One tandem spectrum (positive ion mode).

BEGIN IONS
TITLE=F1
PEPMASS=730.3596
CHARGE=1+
70.0655 100 C4H8N+
136.0757 19 C8H10NO+
244.1663 14 C11H22N3O3+
217.1340 14 C13H17N2O+
86.0967 14 C5H12N+
169.1337 14 C9H17N2O+
129.1026 12 C6H13N2O+
147.1129 11 C6H15N2O2+
72.0811 10 C4H10N+
84.0811 10 C5H10N+
197.1284 7 C10H17N2O2+
120.0808 5 C8H10N+
130.0865 5 C6H12NO2+
84.0446 5 C4H6NO+
END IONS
Ion formula C35H52N7O8S+; adduct and structure open. Likely class: Polypeptides. This scan alone may not settle the call. Retention 351 s.

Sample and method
Source given for the study: 818|Bacteroides thetaiotaomicron
MS platform: Q Exactive
Medium: PSB
Treatment: Mayonnaise extract
Extract: C18 SPE, methanol-water (1:1)
Time: 72 h
Method: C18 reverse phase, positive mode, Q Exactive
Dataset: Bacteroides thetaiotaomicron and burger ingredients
